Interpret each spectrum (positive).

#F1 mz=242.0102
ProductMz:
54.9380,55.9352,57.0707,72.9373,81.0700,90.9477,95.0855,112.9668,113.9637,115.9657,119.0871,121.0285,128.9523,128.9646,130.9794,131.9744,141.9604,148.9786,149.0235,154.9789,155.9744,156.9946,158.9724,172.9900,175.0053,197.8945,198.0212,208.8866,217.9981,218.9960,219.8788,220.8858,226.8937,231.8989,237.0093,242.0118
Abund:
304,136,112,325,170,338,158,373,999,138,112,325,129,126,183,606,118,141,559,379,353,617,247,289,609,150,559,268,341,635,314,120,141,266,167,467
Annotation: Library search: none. No confident formula. Mass differences fit CO2 to 198.0212, C5H7NO3 to 112.9668. Retention time: 4 s.

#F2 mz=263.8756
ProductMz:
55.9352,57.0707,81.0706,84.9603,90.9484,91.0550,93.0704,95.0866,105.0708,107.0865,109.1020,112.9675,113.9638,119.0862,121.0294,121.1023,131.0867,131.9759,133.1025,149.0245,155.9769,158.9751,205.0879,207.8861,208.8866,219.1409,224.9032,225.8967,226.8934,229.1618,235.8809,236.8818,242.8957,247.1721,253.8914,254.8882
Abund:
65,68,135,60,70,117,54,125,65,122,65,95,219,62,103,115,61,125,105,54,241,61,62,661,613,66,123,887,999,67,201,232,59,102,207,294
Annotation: Reads as inorganic or metal-containing ion. Confidence 0.80. Retention time: 4 s.

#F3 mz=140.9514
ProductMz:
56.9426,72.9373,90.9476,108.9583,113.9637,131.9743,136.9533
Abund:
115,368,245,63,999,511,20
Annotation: Reads as inorganic or metal-containing ion. Confidence 0.80. Retention time: 49 s.

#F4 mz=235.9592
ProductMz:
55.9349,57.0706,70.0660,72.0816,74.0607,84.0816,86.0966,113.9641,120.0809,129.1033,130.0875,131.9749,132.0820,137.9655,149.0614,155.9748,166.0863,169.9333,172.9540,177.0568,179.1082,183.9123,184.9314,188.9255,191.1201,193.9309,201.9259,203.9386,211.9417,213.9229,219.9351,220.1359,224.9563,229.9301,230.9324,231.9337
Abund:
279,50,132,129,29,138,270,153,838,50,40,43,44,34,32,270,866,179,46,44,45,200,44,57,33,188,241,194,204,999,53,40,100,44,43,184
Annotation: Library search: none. No confident formula. Retention time: 58 s.

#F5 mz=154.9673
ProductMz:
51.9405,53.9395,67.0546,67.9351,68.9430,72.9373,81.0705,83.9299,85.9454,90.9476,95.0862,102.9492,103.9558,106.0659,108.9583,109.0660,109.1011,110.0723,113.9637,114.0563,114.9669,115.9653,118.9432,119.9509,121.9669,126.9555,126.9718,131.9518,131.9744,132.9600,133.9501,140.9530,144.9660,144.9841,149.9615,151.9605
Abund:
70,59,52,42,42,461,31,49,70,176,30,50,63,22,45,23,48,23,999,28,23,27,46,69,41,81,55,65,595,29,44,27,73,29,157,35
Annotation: Reads as inorganic or metal-containing ion. Confidence 0.80. Retention time: 98 s.

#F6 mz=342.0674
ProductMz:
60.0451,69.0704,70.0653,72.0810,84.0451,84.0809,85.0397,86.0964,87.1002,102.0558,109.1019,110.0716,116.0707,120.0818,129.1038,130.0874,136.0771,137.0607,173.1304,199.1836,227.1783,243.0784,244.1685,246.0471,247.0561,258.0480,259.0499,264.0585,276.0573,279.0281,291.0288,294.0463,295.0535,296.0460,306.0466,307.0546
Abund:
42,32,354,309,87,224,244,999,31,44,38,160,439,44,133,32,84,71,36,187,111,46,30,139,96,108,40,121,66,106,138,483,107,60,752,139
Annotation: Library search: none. Ranked ion formulas (unconfirmed): C11H12N5O8+ 0.29. Mass differences fit 2 H2O to 306.0466. Low-mass fragments fit 116.0707 C5H10NO2+, 86.0964 C5H12N+, 85.0397 C3H5N2O+, 84.0809 C5H10N+, 84.0451 C4H6NO+, 72.0810 C4H10N+, 70.0653 C4H8N+. Retention time: 119 s.

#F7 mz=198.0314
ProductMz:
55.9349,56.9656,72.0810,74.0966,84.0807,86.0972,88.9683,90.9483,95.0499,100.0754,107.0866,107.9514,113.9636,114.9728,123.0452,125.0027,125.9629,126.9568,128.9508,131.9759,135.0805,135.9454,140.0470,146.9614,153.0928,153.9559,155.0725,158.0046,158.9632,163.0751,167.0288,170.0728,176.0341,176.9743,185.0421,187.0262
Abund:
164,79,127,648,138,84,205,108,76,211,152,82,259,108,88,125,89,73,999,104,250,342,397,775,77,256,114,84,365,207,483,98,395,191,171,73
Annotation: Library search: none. No confident formula. Low-mass fragments fit 95.0499 C6H7O+. Retention time: 122 s.

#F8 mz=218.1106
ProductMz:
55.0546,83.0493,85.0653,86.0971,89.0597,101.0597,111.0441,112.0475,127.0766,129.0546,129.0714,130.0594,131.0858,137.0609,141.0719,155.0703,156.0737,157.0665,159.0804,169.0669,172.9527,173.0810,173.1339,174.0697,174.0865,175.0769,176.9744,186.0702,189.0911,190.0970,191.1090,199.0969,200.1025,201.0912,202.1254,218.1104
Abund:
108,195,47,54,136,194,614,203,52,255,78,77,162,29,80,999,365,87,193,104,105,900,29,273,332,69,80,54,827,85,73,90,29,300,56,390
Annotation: Tentatively Lactone G (AA-DEG), O=C1CCCCC(=O)OCCOCCO1 (C10H16O5, [M+H]+). The selected precursor is its M+1 isotope peak. Confidence 0.56. Retention time: 144 s.

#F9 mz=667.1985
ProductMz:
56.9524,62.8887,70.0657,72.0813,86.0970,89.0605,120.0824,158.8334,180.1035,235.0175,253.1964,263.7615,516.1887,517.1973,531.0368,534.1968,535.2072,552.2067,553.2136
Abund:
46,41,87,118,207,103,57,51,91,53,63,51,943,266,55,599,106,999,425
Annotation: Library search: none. Ranked ion formulas (unconfirmed): C29H35N2O16+ 0.17. Low-mass fragments fit 89.0605 C4H9O2+, 86.0970 C5H12N+, 72.0813 C4H10N+, 70.0657 C4H8N+. Retention time: 207 s.

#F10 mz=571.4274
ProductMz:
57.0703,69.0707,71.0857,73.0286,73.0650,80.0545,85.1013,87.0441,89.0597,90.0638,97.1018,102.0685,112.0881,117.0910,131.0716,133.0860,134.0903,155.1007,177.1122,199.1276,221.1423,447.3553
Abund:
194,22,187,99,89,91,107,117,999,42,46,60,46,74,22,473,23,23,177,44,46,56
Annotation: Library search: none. No confident formula. Low-mass fragments fit 89.0597 C4H9O2+, 87.0441 C4H7O2+, 85.1013 C6H13+, 73.0650 C4H9O+, 73.0286 C3H5O2+, 71.0857 C5H11+, 57.0703 C4H9+. Retention time: 370 s.

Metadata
Sample origin: Mus musculus
Instrument: Q-Exactive
Preparation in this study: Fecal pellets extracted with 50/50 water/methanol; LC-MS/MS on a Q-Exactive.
Sample: cage: 1; dose: 8 weeks; treatment: intermittent hypoxia (IHH); medium: high-fat diet; time: collection 9; genotype: LDLR knockout; material: feces; latitude and longitude as deposited: 32.84 N, 117.26 W; extract: 50/50 water/methanol; setting: In chamber
Project: Mouse Fecal Metabolites
